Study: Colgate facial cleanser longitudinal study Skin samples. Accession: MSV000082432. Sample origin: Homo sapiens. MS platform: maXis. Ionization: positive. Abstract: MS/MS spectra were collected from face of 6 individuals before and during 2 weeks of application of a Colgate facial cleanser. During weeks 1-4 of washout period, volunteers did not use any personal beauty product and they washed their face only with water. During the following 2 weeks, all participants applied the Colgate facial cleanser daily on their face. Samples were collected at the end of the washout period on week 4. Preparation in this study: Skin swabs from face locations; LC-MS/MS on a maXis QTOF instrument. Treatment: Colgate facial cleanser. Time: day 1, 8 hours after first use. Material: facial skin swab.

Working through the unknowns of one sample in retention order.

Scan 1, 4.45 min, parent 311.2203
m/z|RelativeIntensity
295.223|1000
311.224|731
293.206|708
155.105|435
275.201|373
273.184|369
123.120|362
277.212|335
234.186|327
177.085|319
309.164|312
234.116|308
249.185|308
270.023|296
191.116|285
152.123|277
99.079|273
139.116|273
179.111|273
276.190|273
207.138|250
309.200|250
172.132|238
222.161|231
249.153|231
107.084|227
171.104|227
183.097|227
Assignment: Composition C18H31O4+; not identified further. This scan alone may not settle the call. Much of the strong signal is not assigned to this ion.

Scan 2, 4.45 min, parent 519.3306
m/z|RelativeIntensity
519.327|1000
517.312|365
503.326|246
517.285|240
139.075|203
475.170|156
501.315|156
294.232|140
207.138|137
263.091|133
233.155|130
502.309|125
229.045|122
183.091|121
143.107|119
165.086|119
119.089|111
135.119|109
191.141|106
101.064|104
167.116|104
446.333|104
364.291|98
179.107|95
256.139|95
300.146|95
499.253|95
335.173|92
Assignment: Ion formula probably C30H47O7+.

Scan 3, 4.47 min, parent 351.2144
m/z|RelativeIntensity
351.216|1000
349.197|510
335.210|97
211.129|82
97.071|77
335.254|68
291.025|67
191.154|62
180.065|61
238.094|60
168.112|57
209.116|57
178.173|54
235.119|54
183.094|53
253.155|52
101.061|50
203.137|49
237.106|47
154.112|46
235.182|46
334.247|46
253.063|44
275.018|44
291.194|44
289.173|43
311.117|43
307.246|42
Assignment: Ion formula probably C20H31O5+. This scan alone may not settle the call.

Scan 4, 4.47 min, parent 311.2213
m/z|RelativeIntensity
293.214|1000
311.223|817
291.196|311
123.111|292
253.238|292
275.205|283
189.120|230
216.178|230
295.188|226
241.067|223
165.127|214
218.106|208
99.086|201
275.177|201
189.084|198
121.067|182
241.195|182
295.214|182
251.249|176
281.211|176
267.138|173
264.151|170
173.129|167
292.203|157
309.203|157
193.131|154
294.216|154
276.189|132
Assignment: Likely formula C18H30O4 ([M+H]+, ion C18H31O4+). Much of the strong signal is not assigned to this ion.

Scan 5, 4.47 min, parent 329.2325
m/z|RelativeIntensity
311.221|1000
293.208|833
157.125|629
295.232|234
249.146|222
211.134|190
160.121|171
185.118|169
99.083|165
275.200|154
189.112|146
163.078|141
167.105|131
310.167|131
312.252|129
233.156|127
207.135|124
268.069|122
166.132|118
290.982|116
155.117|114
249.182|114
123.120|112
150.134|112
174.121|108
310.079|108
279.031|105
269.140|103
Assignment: Ion formula probably C18H33O5+. Much of the strong signal is not assigned to this ion.

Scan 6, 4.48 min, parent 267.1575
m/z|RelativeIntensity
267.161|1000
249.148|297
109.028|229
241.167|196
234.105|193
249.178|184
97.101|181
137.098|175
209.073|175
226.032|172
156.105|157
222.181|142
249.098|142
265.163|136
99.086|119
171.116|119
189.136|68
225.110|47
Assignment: Ion formula probably C15H23O4+. This scan alone may not settle the call.

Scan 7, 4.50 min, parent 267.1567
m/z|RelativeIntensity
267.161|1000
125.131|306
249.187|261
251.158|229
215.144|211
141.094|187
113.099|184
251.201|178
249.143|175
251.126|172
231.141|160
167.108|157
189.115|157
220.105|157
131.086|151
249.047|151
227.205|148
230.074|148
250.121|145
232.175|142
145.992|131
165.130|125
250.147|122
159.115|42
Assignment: Ion formula probably C15H23O4+. This scan alone may not settle the call.

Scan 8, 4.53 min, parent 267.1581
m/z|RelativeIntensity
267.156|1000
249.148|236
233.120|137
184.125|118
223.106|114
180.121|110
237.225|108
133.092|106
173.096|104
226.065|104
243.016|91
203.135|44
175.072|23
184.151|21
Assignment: Likely formula C15H22O4 ([M+H]+, ion C15H23O4+).
